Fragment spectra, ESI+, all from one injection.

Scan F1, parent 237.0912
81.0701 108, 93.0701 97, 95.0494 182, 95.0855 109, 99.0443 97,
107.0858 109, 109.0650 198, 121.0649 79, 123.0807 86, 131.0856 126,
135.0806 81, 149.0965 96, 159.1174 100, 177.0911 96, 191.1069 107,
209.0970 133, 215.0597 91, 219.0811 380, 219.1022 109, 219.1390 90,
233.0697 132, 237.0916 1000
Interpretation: The ion is C16H13O2+. RT 3.2 min.

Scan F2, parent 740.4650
87.0443 181 "C4H7O2+", 89.0599 1000 "C4H9O2+ from *CCOCCO", 131.0706 43 "C6H11O3+", 133.0862 566 "C6H13O3+ from *CCOCCOCCO", 177.1125 128 "C8H17O4+ from *CCOCCOCCOCCO"
Interpretation: Likely HO-PEG16-OH, OCCOCCOCCOCCOCCOCCOCCOCCOCCOCCOCCOCCOCCOCCOCCOCCO (C32H66O17, [M+NH4]+). RT 3.2 min.
Possible structures for C32H66O17 [M+NH4]+ (probability): HO-PEG16-OH, OCCOCCOCCOCCOCCOCCOCCOCCOCCOCCOCCOCCOCCOCCOCCOCCO, p=0.84; none of these, p=0.16

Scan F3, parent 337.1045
81.0701 258 "C6H9+", 93.0701 210 "C7H9+", 95.0857 223 "C7H11+", 99.0442 217 "C5H7O2+", 107.0858 252 "C8H11+",
109.0650 264 "C7H9O+", 111.0806 187 "C7H11O+", 119.0856 183 "C9H11+", 123.0808 250 "C8H11O+", 125.0597 194 "C7H9O2+",
125.0961 258 "C8H13O+", 142.0500 193, 142.0866 190, 148.0759 254, 149.0597 234 "C9H9O2+",
153.0911 195 "C9H13O2+", 166.0864 686, 275.1629 200, 277.1066 392 "C15H17O5+ (C3HNa lost)", 319.1530 850,
319.1945 468, 337.1019 1000 "C18H18NaO5+ precursor"
Interpretation: Best ion formula, uncertain: C18H18NaO5+. This scan alone may not settle the call. RT 3.2 min.

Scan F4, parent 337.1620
93.0703 40 "C7H9+", 95.0493 48 "C6H7O+", 95.0858 30 "C7H11+", 97.0650 27 "C6H9O+", 99.0441 47 "C5H7O2+",
105.0702 30 "C8H9+", 107.0857 43 "C8H11+", 109.0651 40 "C7H9O+", 123.0423 31 "C5H8NaO2+", 125.0964 46 "C8H13O+",
133.1011 26 "C10H13+", 135.0808 27 "C9H11O+", 142.0501 29, 149.0965 48 "C10H13O+", 165.0906 26 "C10H13O2+",
166.0871 30, 275.1621 36 "C15H24NaO3+ (CH2O3 lost)", 293.1726 29 "C15H26NaO4+ (CO2 lost)", 318.2099 26, 319.1527 113 "C16H24NaO5+ (H2O lost)",
319.1910 90, 337.1627 1000 "C16H26NaO6+ precursor"
Interpretation: Best ion formula, uncertain: C16H26NaO6+. RT 3.2 min.

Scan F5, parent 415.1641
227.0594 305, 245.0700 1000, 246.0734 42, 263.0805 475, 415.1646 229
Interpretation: Candidate ion formulas, none certain: C16H33O8P2+ 0.47. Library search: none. RT 3.2 min.

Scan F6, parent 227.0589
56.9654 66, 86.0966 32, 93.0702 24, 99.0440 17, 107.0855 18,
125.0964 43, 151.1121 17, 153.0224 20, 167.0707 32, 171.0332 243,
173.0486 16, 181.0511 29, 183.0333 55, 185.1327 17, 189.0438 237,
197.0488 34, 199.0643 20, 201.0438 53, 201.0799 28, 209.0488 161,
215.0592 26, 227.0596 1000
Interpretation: Reads as metal adduct ion. RT 3.3 min.

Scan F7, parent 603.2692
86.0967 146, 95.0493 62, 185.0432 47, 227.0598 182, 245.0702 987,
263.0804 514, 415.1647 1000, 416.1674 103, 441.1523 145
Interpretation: Low-mass fragments fit 95.0493 C6H7O+, 86.0967 C5H12N+. No confident formula. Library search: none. RT 3.3 min.

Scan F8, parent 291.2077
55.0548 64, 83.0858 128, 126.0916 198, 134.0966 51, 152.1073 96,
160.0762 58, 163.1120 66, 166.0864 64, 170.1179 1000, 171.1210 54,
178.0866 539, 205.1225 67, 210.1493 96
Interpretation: Candidate ion formulas, none certain: C17H27N2O2+ 0.54. If right, neutral C17H26N2O2, [M+H]+. Under C17H27N2O2+: fragment formulas: 210.1493 C12H20NO2+, 205.1225 C13H17O2+, 178.0866 C10H12NO2+, 170.1179 C9H16NO2+, 166.0864 C9H12NO2+, 163.1120 C11H15O+, 160.0762 C10H10NO+, 152.1073 C9H14NO+, 134.0966 C9H12N+, 126.0916 C7H12NO+, 83.0858 C6H11+, 55.0548 C4H7+. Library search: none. RT 3.3 min.

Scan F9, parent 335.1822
81.0701 12 "C6H9+", 93.0699 13 "C7H9+", 95.0855 11 "C7H11+", 99.0442 15 "C5H7O2+", 107.0857 16 "C8H11+",
109.0647 11 "C7H9O+", 111.0804 13 "C7H11O+", 119.0856 12 "C9H11+", 123.0807 19 "C8H11O+", 125.0963 25 "C8H13O+",
126.0912 11, 135.0804 12 "C9H11O+", 149.0960 12 "C10H13O+", 150.0920 36, 159.1169 11 "C12H15+",
161.0958 13 "C11H13O+", 166.0866 24, 210.1129 57, 251.1257 53 "C12H20NaO4+ (C5H8O lost)", 317.1742 34 "C17H26NaO4+ (H2O lost)",
317.2129 11, 335.1831 1000 "C17H28NaO5+ precursor"
Interpretation: Ion C17H28NaO5+, likely [M+Na]+ of C17H28O5; structure open. RT 3.3 min.

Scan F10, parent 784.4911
87.0443 207 "C4H7O2+", 89.0599 1000 "C4H9O2+ from *CCOCCO", 131.0704 55 "C6H11O3+", 133.0862 535 "C6H13O3+ from *CCOCCOCCO", 177.1125 137 "C8H17O4+ from *CCOCCOCCOCCO"
Interpretation: Likely HO-PEG17-OH, OCCOCCOCCOCCOCCOCCOCCOCCOCCOCCOCCOCCOCCOCCOCCOCCOCCO (C34H70O18, [M+NH4]+). Class: Organooxygen compounds. RT 3.3 min.
Possible structures for C34H70O18 [M+NH4]+ (probability): HO-PEG17-OH, OCCOCCOCCOCCOCCOCCOCCOCCOCCOCCOCCOCCOCCOCCOCCOCCOCCO, p=0.87; none of these, p=0.13

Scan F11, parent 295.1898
81.0702 293 "C6H9+", 93.0700 337 "C7H9+", 95.0493 308 "C6H7O+", 95.0858 504 "C7H11+", 97.0648 383 "C6H9O+",
99.0442 365 "C5H7O2+", 99.0806 340 "C6H11O+", 107.0857 485 "C8H11+", 109.0649 626 "C7H9O+", 109.1017 353 "C8H13+",
111.0806 424 "C7H11O+", 119.0859 404 "C9H11+", 123.0808 453 "C8H11O+", 125.0598 475 "C7H9O2+", 125.0964 533 "C8H13O+",
126.0918 374, 135.0806 436 "C9H11O+", 137.0963 296 "C9H13O+", 149.0964 460 "C10H13O+", 153.0912 327 "C9H13O2+",
167.1070 418 "C10H15O2+", 295.1887 1000 "C17H27O4+ precursor"
Interpretation: Ion C17H27O4+, likely [M+H]+ of C17H26O4; structure open. RT 3.3 min.

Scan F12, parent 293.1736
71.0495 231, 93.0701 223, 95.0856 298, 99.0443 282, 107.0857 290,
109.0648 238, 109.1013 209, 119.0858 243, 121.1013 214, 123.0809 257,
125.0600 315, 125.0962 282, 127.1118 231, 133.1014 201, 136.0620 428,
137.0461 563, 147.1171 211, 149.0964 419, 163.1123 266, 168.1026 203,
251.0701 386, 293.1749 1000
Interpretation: Neutral losses: C6H10O4 to 147.1171. Low-mass fragments fit 163.1123 C11H15O+, 149.0964 C10H13O+, 147.1171 C11H15+, 137.0461 C5H5N4O+, 136.0620 C5H6N5+, 133.1014 C10H13+, 127.1118 C8H15O+, 125.0962 C8H13O+, 125.0600 C7H9O2+, 123.0809 C8H11O+, 121.1013 C9H13+, 119.0858 C9H11+, 109.1013 C8H13+, 109.0648 C7H9O+, 107.0857 C8H11+, 99.0443 C5H7O2+, 95.0856 C7H11+, 93.0701 C7H9+, 71.0495 C4H7O+. No confident formula. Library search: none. RT 3.3 min.

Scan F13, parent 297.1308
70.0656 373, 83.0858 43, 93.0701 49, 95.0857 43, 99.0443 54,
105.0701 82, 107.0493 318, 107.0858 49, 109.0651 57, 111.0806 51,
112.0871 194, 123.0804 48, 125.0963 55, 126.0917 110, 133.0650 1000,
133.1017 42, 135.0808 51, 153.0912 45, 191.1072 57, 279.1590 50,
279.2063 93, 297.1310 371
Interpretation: Low-mass fragments fit 135.0808 C9H11O+, 126.0917 C7H12NO+, 125.0963 C8H13O+, 112.0871 C5H10N3+, 111.0806 C7H11O+, 109.0651 C7H9O+, 107.0493 C7H7O+, 105.0701 C8H9+, 99.0443 C5H7O2+, 70.0656 C4H8N+. Candidate ion formulas, none certain: C11H17N6O4+ 0.29. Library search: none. RT 3.3 min.

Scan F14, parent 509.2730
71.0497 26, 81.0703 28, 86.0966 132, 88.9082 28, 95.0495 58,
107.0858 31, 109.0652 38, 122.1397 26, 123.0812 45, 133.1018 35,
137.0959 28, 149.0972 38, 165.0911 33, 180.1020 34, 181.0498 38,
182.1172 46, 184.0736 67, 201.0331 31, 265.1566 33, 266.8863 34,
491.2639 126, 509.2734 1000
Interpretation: Neutral losses: H2O to 491.2639. Low-mass fragments fit 133.1018 C10H13+, 123.0812 C8H11O+, 109.0652 C7H9O+, 107.0858 C8H11+, 95.0495 C6H7O+, 86.0966 C5H12N+, 81.0703 C6H9+, 71.0497 C4H7O+. No confident formula. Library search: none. RT 3.3 min.

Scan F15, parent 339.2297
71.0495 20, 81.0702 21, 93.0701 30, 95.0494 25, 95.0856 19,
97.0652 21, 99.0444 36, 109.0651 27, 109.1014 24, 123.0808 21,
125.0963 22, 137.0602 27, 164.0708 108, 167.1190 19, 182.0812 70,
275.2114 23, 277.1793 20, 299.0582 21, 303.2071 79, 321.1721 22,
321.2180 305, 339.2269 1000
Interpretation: Low-mass fragments fit 137.0602 C8H9O2+, 125.0963 C8H13O+, 123.0808 C8H11O+, 109.1014 C8H13+, 109.0651 C7H9O+, 99.0444 C5H7O2+, 97.0652 C6H9O+, 95.0856 C7H11+, 95.0494 C6H7O+, 93.0701 C7H9+, 81.0702 C6H9+, 71.0495 C4H7O+. No confident formula. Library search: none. RT 3.3 min.

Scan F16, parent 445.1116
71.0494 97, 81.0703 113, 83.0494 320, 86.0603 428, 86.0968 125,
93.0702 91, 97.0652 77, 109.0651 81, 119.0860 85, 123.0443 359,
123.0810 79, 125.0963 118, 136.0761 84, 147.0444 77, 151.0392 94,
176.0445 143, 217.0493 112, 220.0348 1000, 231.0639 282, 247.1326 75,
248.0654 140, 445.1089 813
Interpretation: Low-mass fragments fit 136.0761 C8H10NO+, 125.0963 C8H13O+, 123.0810 C8H11O+, 123.0443 C7H7O2+, 119.0860 C9H11+, 109.0651 C7H9O+, 97.0652 C6H9O+, 93.0702 C7H9+, 86.0968 C5H12N+, 86.0603 C4H8NO+, 83.0494 C5H7O+, 81.0703 C6H9+, 71.0494 C4H7O+. No confident formula. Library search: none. RT 3.3 min.

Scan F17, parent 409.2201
85.0653 16 "C5H9O+", 86.0965 11, 93.0702 10 "C7H9+", 95.0492 19 "C6H7O+", 95.0858 17 "C7H11+",
97.0648 17 "C6H9O+", 99.0441 20 "C5H7O2+", 104.1069 10, 105.0701 19 "C8H9+", 107.0855 21 "C8H11+",
109.0649 25 "C7H9O+", 123.0810 14 "C8H11O+", 125.0961 26 "C8H13O+", 127.0754 17 "C7H11O2+", 133.1013 10 "C10H13+",
139.0753 10 "C8H11O2+", 153.0907 16 "C9H13O2+", 251.1260 21 "C12H20NaO4+", 373.2005 10, 391.2099 114 "C20H32NaO6+ (H2O lost)",
392.2100 10, 409.2198 1000 "C20H34NaO7+ precursor"
Interpretation: Best ion formula, uncertain: C20H34NaO7+. RT 3.3 min.

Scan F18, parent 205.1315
69.0340 80 "C4H5O+", 95.0857 69 "C7H11+", 105.0701 112 "C8H9+", 107.0857 98 "C8H11+ (C2H7N2NaO lost)", 109.0651 106 "C7H9O+ (C3H9N2Na lost)",
117.0701 81 "C9H9+ (CH9N2NaO lost)", 119.0858 141 "C9H11+ (CH7N2NaO lost)", 121.0649 89 "C8H9O+ (C2H9N2Na lost)", 121.1015 74 "C9H13+ (CH5N2NaO lost)", 131.0860 109 "C10H11+ (H7N2NaO lost)",
133.1007 74 "C10H13+ (H5N2NaO lost)", 135.0806 69 "C9H11O+ (CH7N2Na lost)", 145.0651 143, 145.1016 329, 147.0807 106,
159.1174 184, 161.0966 65, 163.1120 134, 173.0602 72, 178.1207 849 "C9H17NNaO+ (HCN lost)",
187.1124 110, 205.1310 1000 "C10H18N2NaO+ precursor"
Interpretation: Best ion formula, uncertain: C10H18N2NaO+. This scan alone may not settle the call. RT 3.4 min.

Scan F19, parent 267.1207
71.0496 163 "C4H7O+", 81.0702 80 "C6H9+", 85.0650 249 "C5H9O+", 93.0701 89 "C7H9+", 95.0493 80 "C6H7O+",
97.0650 199 "C6H9O+", 99.0443 156 "C5H7O2+", 107.0857 122 "C8H11+", 109.0650 85 "C7H9O+", 111.0806 182 "C7H11O+",
123.0805 85 "C8H11O+", 127.1120 167 "C8H15O+", 145.1016 104 "C11H13+", 151.1122 133 "C10H15O+", 155.1069 77 "C9H15O2+",
163.1120 184 "C11H15O+", 169.1227 121 "C10H17O2+ (C2H3NaO3 lost)", 181.1227 968 "C11H17O2+ (CH3NaO3 lost)", 209.1172 96 "C12H17O3+ (H3NaO2 lost)", 249.1483 105,
249.1851 229, 267.1210 1000 "C12H20NaO5+ precursor"
Interpretation: Best ion formula, uncertain: C12H20NaO5+. This scan alone may not settle the call. RT 3.4 min.

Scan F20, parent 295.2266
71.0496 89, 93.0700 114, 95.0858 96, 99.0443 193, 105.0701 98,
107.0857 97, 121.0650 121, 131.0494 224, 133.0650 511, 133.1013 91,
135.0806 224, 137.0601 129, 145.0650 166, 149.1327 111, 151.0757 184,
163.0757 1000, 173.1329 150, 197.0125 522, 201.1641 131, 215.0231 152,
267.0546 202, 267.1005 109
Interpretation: Ion C18H31O3+, likely [M+H]+ of C18H30O3; structure open. RT 3.4 min.

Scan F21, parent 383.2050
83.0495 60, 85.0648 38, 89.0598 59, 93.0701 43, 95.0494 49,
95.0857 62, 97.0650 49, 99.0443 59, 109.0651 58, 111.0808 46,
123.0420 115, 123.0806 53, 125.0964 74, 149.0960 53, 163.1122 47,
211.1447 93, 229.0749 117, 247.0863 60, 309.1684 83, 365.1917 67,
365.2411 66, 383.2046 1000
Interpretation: Low-mass fragments fit 163.1122 C11H15O+, 125.0964 C8H13O+, 123.0806 C8H11O+, 111.0808 C7H11O+, 109.0651 C7H9O+, 99.0443 C5H7O2+, 97.0650 C6H9O+, 95.0857 C7H11+, 95.0494 C6H7O+, 93.0701 C7H9+, 89.0598 C4H9O2+, 85.0648 C5H9O+, 83.0495 C5H7O+. No confident formula. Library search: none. RT 3.4 min.

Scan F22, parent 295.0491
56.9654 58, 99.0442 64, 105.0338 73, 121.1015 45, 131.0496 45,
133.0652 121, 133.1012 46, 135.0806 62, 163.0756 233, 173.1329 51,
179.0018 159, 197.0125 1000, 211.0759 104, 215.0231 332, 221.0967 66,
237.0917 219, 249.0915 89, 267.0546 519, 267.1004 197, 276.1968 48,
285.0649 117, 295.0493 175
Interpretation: Probably not a sample metabolite as such: calcium adduct ion, CaC12H15O6+. RT 3.4 min.

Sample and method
Species: Homo sapiens
Acquired on: Q Exactive
Sample metadata: extract: 100% water; swab type: S3; method: C18 RP-UHPLC Q Exactive positive; material: feces
Study: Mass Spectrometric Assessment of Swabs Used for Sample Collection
